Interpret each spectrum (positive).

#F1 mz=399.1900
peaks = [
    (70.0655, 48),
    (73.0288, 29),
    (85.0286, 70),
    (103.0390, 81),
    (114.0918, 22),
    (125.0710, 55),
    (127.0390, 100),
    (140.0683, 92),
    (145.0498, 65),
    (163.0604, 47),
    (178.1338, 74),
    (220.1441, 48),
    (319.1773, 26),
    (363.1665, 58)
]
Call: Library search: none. Formula: undetermined. Fragments with one fitting formula: 114.0918 C6H12NO+, 103.0390 C4H7O3+, 85.0286 C4H5O2+, 73.0288 C3H5O2+, 70.0655 C4H8N+. Observed at 68 s.

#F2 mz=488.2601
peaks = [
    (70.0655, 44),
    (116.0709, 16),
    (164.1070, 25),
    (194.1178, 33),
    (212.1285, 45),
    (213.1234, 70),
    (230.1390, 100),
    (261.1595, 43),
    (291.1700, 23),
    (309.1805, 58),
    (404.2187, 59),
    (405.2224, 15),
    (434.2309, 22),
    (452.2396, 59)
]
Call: Ion C22H38N3O9+, likely [M+H]+ of C22H37N3O9; structure open. Estimated probability 0.83. Observed at 69 s.
Annotated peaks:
- 70.0655 C4H8N+
- 116.0709 C5H10NO2+
- 164.1070 C10H14NO+
- 194.1178 C11H16NO2+
- 212.1285 C11H18NO3+
- 213.1234 C10H17N2O3+
- 230.1390 C11H20NO4+
- 261.1595 C15H21N2O2+
- 291.1700 C16H23N2O3+ (C6H15NO6 lost)
- 309.1805 C16H25N2O4+ (C6H13NO5 lost)
- 404.2187 C21H30N3O5+ (CH8O4 lost)
- 434.2309 C22H32N3O6+ (3 H2O lost)
- 452.2396 C22H34N3O7+ (2 H2O lost)
Candidates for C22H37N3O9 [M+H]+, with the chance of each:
- CC(C)CC(NCC(=O)C(O)C(O)C(O)CO)C(=O)N1CCCC1C(=O)N1CCCC1C(=O)O (in silico) (9%)
- CCC(C)C(NCC(=O)C(O)C(O)C(O)CO)C(=O)N1CCCC1C(=O)N1CCCC1C(=O)O (in silico) (5%)
- none of these (86%)

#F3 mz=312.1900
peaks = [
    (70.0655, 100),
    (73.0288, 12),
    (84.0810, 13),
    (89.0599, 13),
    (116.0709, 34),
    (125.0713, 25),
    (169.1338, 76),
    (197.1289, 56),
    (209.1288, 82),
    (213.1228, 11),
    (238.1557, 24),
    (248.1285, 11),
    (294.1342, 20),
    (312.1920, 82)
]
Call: Ion C15H26N3O4+, likely [M+H]+ of C15H25N3O4; structure open. A better scan would help confirm this. Estimated probability 0.73. Observed at 57 s.
Annotated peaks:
- 70.0655 C4H8N+
- 73.0288 C3H5O2+
- 84.0810 C5H10N+
- 116.0709 C5H10NO2+ (C10H16N2O2 lost)
- 125.0713 C6H9N2O+ (C9H17NO3 lost)
- 169.1338 C9H17N2O+ (C6H9NO3 lost)
- 197.1289 C10H17N2O2+ (C5H9NO2 lost)
- 209.1288 C11H17N2O2+ (C4H9NO2 lost)
- 213.1228 C10H17N2O3+ (C5H9NO lost)
- 238.1557 C12H20N3O2+ (C3H6O2 lost)
- 248.1285 C14H18NO3+ (CH8N2O lost)
- 312.1920 C15H26N3O4+ precursor
Candidates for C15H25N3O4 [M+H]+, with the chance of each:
- Pro-Val-Pro, CC(C)C(NC(=O)C1CCCN1)C(=O)N1CCCC1C(=O)O (45%)
- Val-pro-pro, CC(C)C(N)C(=O)N1CCCC1C(=O)N1CCCC1C(=O)O (5%)
- none of these (50%)

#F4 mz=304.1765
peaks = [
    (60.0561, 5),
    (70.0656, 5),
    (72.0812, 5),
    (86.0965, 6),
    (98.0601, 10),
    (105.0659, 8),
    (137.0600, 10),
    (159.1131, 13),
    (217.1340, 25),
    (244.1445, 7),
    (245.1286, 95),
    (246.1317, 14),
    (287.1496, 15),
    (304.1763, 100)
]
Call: [M+H]+ of C15H21N5O2; probably N=C(N)NCCCC1NC(=O)C(Cc2ccccc2)NC1=O or a near isomer. Likely class: Carboxylic acids and derivatives. Estimated probability 0.74. Observed at 60 s.
Annotated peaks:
- 70.0656 C4H8N+
- 72.0812 C4H10N+
- 86.0965 C5H12N+
- 98.0601 C5H8NO+
- 105.0659 C3H9N2O2+ (C12H13N3 lost)
- 137.0600 C8H9O2+ (C7H13N5 lost)
- 159.1131 C7H15N2O2+ (C8H7N3 lost)
- 217.1340 C13H17N2O+ (C2H5N3O lost)
- 244.1445 C14H18N3O+ (CH4N2O lost)
- 245.1286 C14H17N2O2+ (CH5N3 lost)
- 287.1496 C15H19N4O2+ (NH3 lost)
- 304.1763 C15H22N5O2+ precursor
Candidates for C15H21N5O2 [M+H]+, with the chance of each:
- N=C(N)NCCCC1NC(=O)C(Cc2ccccc2)NC1=O (74%)
- none of these (26%)

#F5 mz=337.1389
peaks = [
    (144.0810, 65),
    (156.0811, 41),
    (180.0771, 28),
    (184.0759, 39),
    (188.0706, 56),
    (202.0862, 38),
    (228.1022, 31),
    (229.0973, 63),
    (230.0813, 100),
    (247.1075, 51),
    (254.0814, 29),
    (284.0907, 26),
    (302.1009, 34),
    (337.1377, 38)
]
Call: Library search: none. Ranked ion formulas (unconfirmed): C16H21N2O6+ (score 0.86, explains 96%). If right, neutral C16H20N2O6, [M+H]+. If C16H21N2O6+: fragments: 302.1009 C16H16NO5+, 284.0907 C16H14NO4+, 254.0814 C15H12NO3+, 247.1075 C13H15N2O3+, 230.0813 C13H12NO3+, 229.0973 C13H13N2O2+, 228.1022 C14H14NO2+, 202.0862 C12H12NO2+, 188.0706 C11H10NO2+, 184.0759 C12H10NO+, 156.0811 C11H10N+, 144.0810 C10H10N+. Losses from the precursor: H2O + NH3 to 302.1009. Observed at 85 s.

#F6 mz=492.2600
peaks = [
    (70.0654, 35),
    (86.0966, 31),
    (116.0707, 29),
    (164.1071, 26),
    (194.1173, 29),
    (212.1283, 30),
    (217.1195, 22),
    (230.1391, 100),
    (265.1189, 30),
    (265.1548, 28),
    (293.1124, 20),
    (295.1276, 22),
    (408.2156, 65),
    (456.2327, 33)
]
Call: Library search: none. Formula: undetermined. Fragments with one fitting formula: 116.0707 C5H10NO2+, 86.0966 C5H12N+, 70.0654 C4H8N+. Observed at 77 s.

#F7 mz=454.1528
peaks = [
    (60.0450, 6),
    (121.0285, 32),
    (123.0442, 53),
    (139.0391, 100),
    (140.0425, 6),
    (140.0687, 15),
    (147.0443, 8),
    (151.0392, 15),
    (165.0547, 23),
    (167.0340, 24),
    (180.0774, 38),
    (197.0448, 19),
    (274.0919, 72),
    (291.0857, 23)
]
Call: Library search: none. Formula: undetermined. Fragments with one fitting formula: 60.0450 C2H6NO+. Observed at 62 s.

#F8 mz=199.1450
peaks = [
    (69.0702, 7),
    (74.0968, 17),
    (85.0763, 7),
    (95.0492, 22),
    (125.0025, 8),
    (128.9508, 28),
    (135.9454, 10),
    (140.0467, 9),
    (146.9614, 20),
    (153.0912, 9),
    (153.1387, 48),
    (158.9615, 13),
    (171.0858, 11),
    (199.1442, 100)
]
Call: Ion C10H19N2O2+, likely [M+H]+ of C10H18N2O2; structure open. Observed at 63 s.

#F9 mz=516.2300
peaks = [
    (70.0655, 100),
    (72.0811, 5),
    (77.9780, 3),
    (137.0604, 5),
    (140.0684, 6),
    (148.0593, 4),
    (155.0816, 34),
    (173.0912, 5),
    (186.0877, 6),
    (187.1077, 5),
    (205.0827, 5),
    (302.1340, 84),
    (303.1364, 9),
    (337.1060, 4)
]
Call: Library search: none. Formula: undetermined. Fragments with one fitting formula: 72.0811 C4H10N+, 70.0655 C4H8N+. Observed at 79 s.

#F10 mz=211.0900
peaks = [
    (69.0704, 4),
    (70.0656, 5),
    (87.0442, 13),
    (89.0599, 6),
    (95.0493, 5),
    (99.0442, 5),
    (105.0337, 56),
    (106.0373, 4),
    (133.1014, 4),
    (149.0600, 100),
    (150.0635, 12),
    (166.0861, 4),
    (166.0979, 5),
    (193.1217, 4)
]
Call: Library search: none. Formula: undetermined. Fragments with one fitting formula: 70.0656 C4H8N+. Observed at 76 s.

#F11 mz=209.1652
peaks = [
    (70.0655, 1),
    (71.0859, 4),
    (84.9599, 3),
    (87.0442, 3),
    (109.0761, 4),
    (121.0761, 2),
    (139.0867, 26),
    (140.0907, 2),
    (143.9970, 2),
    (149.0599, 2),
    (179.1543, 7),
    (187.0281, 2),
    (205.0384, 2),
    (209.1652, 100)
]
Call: Ion C12H21N2O+, likely [M+H]+ of C12H20N2O; structure open. Estimated probability 0.73. Observed at 60 s.
Annotated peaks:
- 70.0655 C4H8N+ (C8H13NO lost)
- 71.0859 C5H11+ (C7H10N2O lost)
- 109.0761 C6H9N2+ (C6H12O lost)
- 121.0761 C7H9N2+ (C5H12O lost)
- 139.0867 C7H11N2O+ (C5H10 lost)
- 179.1543 C11H19N2+ (CH2O lost)
- 209.1652 C12H21N2O+ precursor

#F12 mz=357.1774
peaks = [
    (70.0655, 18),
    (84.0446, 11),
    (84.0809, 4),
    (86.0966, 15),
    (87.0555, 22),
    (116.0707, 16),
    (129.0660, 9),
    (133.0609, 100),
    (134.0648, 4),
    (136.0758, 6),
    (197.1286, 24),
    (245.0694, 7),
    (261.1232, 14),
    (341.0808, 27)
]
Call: Ion C15H25N4O6+, likely [M+H]+ of C15H24N4O6; structure open. Estimated probability 0.84. Observed at 66 s.
Annotated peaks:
- 70.0655 C4H8N+
- 84.0446 C4H6NO+
- 86.0966 C5H12N+
- 87.0555 C3H7N2O+
- 116.0707 C5H10NO2+
- 129.0660 C5H9N2O2+
- 133.0609 C4H9N2O3+
- 136.0758 C8H10NO+
- 197.1286 C10H17N2O2+ (C5H8N2O4 lost)
- 261.1232 C14H17N2O3+ (CH8N2O3 lost)
Candidates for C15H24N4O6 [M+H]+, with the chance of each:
- CC(C)CC(NC(=O)C1CCC(=O)N1)C(=O)NC(CC(N)=O)C(=O)O (in silico) (6%)
- CCC(C)C(NC(=O)C1CCC(=O)N1)C(=O)NC(CC(N)=O)C(=O)O (in silico) (5%)
- none of these (89%)

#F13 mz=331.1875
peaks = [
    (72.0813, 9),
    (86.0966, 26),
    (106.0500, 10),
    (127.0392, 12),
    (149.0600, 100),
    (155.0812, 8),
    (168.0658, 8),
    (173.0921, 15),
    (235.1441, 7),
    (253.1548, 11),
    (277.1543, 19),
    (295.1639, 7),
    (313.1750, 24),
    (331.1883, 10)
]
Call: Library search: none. Ranked ion formulas (unconfirmed): C15H27N2O6+ (score 0.85, explains 100%). If right, neutral C15H26N2O6, [M+H]+. If C15H27N2O6+: main product ions: 313.1750 C15H25N2O5+, 295.1639 C15H23N2O4+, 277.1543 C15H21N2O3+, 253.1548 C13H21N2O3+, 235.1441 C13H19N2O2+, 173.0921 C7H13N2O3+, 168.0658 C8H10NO3+, 155.0812 C7H11N2O2+, 149.0600 C9H9O2+, 127.0392 C6H7O3+, 106.0500 C3H8NO3+, 86.0966 C5H12N+, 72.0813 C4H10N+. Observed at 76 s.

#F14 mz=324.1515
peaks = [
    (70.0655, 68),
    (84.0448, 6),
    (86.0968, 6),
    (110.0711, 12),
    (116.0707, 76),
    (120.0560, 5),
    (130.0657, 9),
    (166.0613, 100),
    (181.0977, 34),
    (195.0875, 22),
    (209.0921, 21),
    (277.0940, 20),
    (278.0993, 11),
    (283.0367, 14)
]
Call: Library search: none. Formula: undetermined. Fragments with one fitting formula: 130.0657 C9H8N+, 116.0707 C5H10NO2+, 110.0711 C5H8N3+, 86.0968 C5H12N+, 84.0448 C4H6NO+, 70.0655 C4H8N+. Observed at 68 s.

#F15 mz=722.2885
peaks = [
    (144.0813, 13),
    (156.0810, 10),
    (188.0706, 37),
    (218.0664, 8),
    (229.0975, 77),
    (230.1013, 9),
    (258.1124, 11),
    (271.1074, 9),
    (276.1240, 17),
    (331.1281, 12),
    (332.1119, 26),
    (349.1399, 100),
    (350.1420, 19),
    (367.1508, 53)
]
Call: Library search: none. Formula: undetermined. Fragments with one fitting formula: 156.0810 C11H10N+, 144.0813 C10H10N+. Observed at 56 s.

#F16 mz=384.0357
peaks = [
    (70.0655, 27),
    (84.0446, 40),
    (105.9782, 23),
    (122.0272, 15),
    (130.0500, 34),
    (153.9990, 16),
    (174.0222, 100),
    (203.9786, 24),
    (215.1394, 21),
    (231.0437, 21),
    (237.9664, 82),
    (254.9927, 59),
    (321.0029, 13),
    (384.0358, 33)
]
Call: Best ion formula, uncertain: C11H18N3O6S3+. Estimated probability 0.69. Observed at 84 s.
Annotated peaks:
- 70.0655 C4H8N+
- 84.0446 C4H6NO+
- 122.0272 C3H8NO2S+
- 130.0500 C5H8NO3+
- 153.9990 C3H8NO2S2+
- 174.0222 C6H8NO3S+
- 203.9786 C6H6NO3S2+ (C5H12N2O3S lost)
- 231.0437 C8H11N2O4S+ (C3H7NO2S2 lost)
- 237.9664 C6H8NO3S3+ (C5H10N2O3 lost)
- 254.9927 C6H11N2O3S3+ (C5H7NO3 lost)
- 321.0029 C10H13N2O4S3+ (CH5NO2 lost)
- 384.0358 C11H18N3O6S3+ precursor
Candidates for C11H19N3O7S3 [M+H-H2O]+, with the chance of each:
- NC(CCC(=O)NC(CSSSCC(N)C(=O)O)C(=O)O)C(=O)O (in silico) (9%)
- NC(CSSSCC(N)C(=O)NC(CCC(=O)O)C(=O)O)C(=O)O (in silico) (8%)
- none of these (83%)

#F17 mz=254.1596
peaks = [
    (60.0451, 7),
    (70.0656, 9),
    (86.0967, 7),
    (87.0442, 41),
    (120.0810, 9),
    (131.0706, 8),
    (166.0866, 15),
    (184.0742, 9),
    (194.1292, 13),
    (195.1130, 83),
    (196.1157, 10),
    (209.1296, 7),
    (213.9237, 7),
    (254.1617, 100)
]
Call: Best ion formula, uncertain: C11H20N5O2+. This spectrum alone may not be enough to confirm it. Estimated probability 0.72. Observed at 57 s.
Annotated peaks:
- 60.0451 C2H6NO+ (C9H14N4O lost)
- 70.0656 C4H8N+ (C7H12N4O2 lost)
- 86.0967 C5H12N+ (C6H8N4O2 lost)
- 87.0442 C4H7O2+ (C7H13N5 lost)
- 120.0810 C8H10N+ (C3H10N4O2 lost)
- 166.0866 C9H12NO2+ (C2H8N4 lost)
- 194.1292 C10H16N3O+ (CH4N2O lost)
- 195.1130 C10H15N2O2+ (CH5N3 lost)
- 254.1617 C11H20N5O2+ precursor
Candidates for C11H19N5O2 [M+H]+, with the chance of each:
- Verpacamide A, NC(N)=NCCCC1NC(=O)C2CCCN2C1=O (35%)
- none of these (65%)

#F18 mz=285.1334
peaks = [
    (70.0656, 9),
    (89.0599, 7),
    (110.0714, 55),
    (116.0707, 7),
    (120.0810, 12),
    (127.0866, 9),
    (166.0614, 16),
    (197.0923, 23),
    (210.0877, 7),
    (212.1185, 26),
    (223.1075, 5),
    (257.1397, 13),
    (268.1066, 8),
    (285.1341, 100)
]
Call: Ion C15H17N4O2+, likely [M+H]+ of C15H16N4O2; structure open. Likely class: Carboxylic acids and derivatives. Estimated probability 0.89. Observed at 57 s.
Annotated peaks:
- 70.0656 C4H8N+
- 110.0714 C5H8N3+ (C10H9NO2 lost)
- 116.0707 C5H10NO2+ (C10H7N3 lost)
- 120.0810 C8H10N+ (C7H7N3O2 lost)
- 127.0866 C6H11N2O+ (C9H6N2O lost)
- 166.0614 C7H8N3O2+ (C8H9N lost)
- 212.1185 C13H14N3+ (C2H3NO2 lost)
- 257.1397 C14H17N4O+ (CO lost)
- 268.1066 C15H14N3O2+ (NH3 lost)
- 285.1341 C15H17N4O2+ precursor
Candidates, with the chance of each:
- CYCLO(-HIS-PHE), O=C1NC(Cc2cnc[nH]2)C(=O)NC1Cc1ccccc1 as [M+H]+ (47%)
- Phe-his, NC(Cc1ccccc1)C(=O)NC(Cc1cnc[nH]1)C(=O)O as [M+H-H2O]+ (4%)
- none of these (49%)

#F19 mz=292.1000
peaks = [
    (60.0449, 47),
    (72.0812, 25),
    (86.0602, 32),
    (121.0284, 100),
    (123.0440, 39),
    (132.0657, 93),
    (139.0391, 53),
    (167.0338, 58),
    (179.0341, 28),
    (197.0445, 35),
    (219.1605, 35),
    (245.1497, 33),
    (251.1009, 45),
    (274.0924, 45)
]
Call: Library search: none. Ranked ion formulas (unconfirmed): C9H19NNaO8+ (score 0.80, explains 77%). If right, neutral C9H19NO8, [M+Na]+. If C9H19NNaO8+: assigned ions: 197.0445 C9H9O5+, 167.0338 C8H7O4+, 139.0391 C7H7O3+, 132.0657 C5H10NO3+, 123.0440 C7H7O2+, 121.0284 C7H5O2+, 86.0602 C4H8NO+, 72.0812 C4H10N+, 60.0449 C2H6NO+. Observed at 61 s.

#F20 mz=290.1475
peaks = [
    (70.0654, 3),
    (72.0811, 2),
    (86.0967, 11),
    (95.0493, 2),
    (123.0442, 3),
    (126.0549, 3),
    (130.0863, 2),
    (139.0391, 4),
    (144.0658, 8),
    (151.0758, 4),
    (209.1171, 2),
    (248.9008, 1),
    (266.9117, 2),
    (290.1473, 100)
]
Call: Best ion formula, uncertain: C13H21N3NaO3+. Estimated probability 0.57. Observed at 81 s.
Annotated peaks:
- 70.0654 C4H8N+
- 72.0811 C4H10N+
- 86.0967 C5H12N+
- 95.0493 C6H7O+ (C7H14N3NaO2 lost)
- 123.0442 C7H7O2+ (C6H14N3NaO lost)
- 126.0549 C6H8NO2+ (C7H13N2NaO lost)
- 130.0863 C6H12NO2+ (C7H9N2NaO lost)
- 139.0391 C7H7O3+ (C6H14N3Na lost)
- 144.0658 C6H10NO3+ (C7H11N2Na lost)
- 151.0758 C9H11O2+ (C4H10N3NaO lost)
- 209.1171 C12H17O3+ (CH4N3Na lost)
- 290.1473 C13H21N3NaO3+ precursor

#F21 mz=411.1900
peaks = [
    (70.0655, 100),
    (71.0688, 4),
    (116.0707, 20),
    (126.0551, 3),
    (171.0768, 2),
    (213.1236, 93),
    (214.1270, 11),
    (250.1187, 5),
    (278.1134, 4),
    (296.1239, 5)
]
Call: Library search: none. Formula: undetermined. Fragments with one fitting formula: 116.0707 C5H10NO2+, 70.0655 C4H8N+. Observed at 83 s.

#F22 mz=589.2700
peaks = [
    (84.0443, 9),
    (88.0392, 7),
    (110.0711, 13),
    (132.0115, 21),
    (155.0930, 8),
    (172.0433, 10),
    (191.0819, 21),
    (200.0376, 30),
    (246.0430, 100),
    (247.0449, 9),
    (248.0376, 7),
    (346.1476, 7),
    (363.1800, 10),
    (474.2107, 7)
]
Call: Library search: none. Formula: undetermined. Fragments with one fitting formula: 110.0711 C5H8N3+, 88.0392 C3H6NO2+, 84.0443 C4H6NO+. Observed at 67 s.

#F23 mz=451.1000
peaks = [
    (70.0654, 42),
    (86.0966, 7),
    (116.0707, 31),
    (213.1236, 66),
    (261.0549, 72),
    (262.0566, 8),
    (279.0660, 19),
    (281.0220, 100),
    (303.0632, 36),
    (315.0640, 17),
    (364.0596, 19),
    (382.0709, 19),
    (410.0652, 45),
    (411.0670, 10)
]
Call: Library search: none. Formula: undetermined. Fragments with one fitting formula: 116.0707 C5H10NO2+, 86.0966 C5H12N+, 70.0654 C4H8N+. Observed at 58 s.

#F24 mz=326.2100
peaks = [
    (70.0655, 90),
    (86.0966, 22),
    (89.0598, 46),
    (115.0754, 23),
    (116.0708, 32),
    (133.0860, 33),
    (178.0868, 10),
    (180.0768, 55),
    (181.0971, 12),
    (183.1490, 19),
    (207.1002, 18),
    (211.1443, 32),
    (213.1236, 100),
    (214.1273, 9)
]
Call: Ion C16H28N3O4+, likely [M+H]+ of C16H27N3O4; structure open. Estimated probability 0.72. Observed at 57 s.
Annotated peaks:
- 70.0655 C4H8N+
- 86.0966 C5H12N+
- 115.0754 C6H11O2+
- 116.0708 C5H10NO2+
- 178.0868 C10H12NO2+ (C6H16N2O2 lost)
- 180.0768 C8H10N3O2+ (C8H18O2 lost)
- 181.0971 C9H13N2O2+ (C7H15NO2 lost)
- 183.1490 C10H19N2O+ (C6H9NO3 lost)
- 207.1002 C10H13N3O2+•
- 211.1443 C11H19N2O2+ (C5H9NO2 lost)
- 213.1236 C10H17N2O3+ (C6H11NO lost)
Candidates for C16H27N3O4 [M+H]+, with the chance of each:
- Ile-Pro-Pro, CCC(C)C(N)C(=O)N1CCCC1C(=O)N1CCCC1C(=O)O (18%)
- Leu-Pro-Pro, CC(C)CC(N)C(=O)N1CCCC1C(=O)N1CCCC1C(=O)O (11%)
- none of these (71%)

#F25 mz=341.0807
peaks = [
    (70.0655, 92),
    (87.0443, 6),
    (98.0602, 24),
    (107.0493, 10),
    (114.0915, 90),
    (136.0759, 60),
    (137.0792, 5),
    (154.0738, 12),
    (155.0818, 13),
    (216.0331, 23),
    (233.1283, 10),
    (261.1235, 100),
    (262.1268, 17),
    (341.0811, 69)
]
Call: [M+H]+ of C14H16N2O6S; probably cyclo(Pro-sTyr), O=C1NC(Cc2ccc(OS(=O)(=O)O)cc2)C(=O)N2CCCC12 or a near isomer. Likely class: Carboxylic acids and derivatives. Estimated probability 0.73. Observed at 65 s.
Annotated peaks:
- 70.0655 C4H8N+
- 87.0443 C4H7O2+
- 98.0602 C5H8NO+
- 107.0493 C7H7O+
- 114.0915 C6H12NO+
- 136.0759 C8H10NO+
- 154.0738 C7H10N2O2+•
- 155.0818 C7H11N2O2+ (C7H6O4S lost)
- 216.0331 C8H10NO4S+ (C6H7NO2 lost)
- 233.1283 C13H17N2O2+ (CO4S lost)
- 261.1235 C14H17N2O3+ (SO3 lost)
- 341.0811 C14H17N2O6S+ precursor
Candidates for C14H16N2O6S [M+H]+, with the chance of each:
- cyclo(Pro-sTyr), O=C1NC(Cc2ccc(OS(=O)(=O)O)cc2)C(=O)N2CCCC12 (73%)
- none of these (27%)

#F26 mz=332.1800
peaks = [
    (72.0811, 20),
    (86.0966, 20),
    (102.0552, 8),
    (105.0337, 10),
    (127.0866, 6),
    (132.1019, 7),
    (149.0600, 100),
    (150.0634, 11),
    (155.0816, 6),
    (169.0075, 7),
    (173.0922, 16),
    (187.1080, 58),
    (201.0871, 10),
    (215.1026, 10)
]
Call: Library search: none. Formula: undetermined. Fragments with one fitting formula: 102.0552 C4H8NO2+, 86.0966 C5H12N+, 72.0811 C4H10N+. Observed at 70 s.

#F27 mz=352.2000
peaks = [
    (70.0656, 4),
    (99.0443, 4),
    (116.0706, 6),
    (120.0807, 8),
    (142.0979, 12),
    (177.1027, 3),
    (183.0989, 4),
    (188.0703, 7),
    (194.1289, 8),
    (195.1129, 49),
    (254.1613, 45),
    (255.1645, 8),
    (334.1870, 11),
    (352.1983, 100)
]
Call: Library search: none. Formula: undetermined. Fragments with one fitting formula: 120.0807 C8H10N+, 116.0706 C5H10NO2+, 70.0656 C4H8N+. Observed at 61 s.

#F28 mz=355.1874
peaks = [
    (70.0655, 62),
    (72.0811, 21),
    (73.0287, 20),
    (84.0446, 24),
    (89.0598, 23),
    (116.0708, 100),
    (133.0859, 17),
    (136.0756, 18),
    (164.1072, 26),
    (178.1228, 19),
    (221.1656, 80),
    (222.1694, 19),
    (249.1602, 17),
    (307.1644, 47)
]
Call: Best ion formula, uncertain: C17H27N2O6+. This ion alone may not settle the call. Estimated probability 0.71. Observed at 83 s.
Annotated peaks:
- 70.0655 C4H8N+
- 72.0811 C4H10N+
- 73.0287 C3H5O2+
- 84.0446 C4H6NO+
- 89.0598 C4H9O2+
- 116.0708 C5H10NO2+
- 133.0859 C6H13O3+
- 136.0756 C8H10NO+
- 164.1072 C10H14NO+ (C7H13NO5 lost)
- 178.1228 C11H16NO+ (C6H11NO5 lost)
- 221.1656 C13H21N2O+ (C4H6O5 lost)
- 249.1602 C14H21N2O2+ (C3H6O4 lost)
- 307.1644 C16H23N2O4+ (CH4O2 lost)

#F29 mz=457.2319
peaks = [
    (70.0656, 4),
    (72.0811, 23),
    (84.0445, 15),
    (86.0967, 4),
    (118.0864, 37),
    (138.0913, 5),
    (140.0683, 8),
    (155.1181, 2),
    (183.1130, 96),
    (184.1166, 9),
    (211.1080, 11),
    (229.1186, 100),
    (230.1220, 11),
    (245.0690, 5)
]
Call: Best ion formula, uncertain: C20H33N4O8+. Likely class: Carboxylic acids and derivatives. Estimated probability 0.79. Observed at 63 s.
Annotated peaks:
- 72.0811 C4H10N+
- 84.0445 C4H6NO+
- 118.0864 C5H12NO2+
- 138.0913 C8H12NO+
- 183.1130 C9H15N2O2+
- 211.1080 C10H15N2O3+
- 229.1186 C10H17N2O4+

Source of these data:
Species: Homo sapiens
Acquired on: Q Exactive
Material: feces
Method: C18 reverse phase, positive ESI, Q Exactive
Time: day 14
Extract: ethanol-water (9:1)
MassIVE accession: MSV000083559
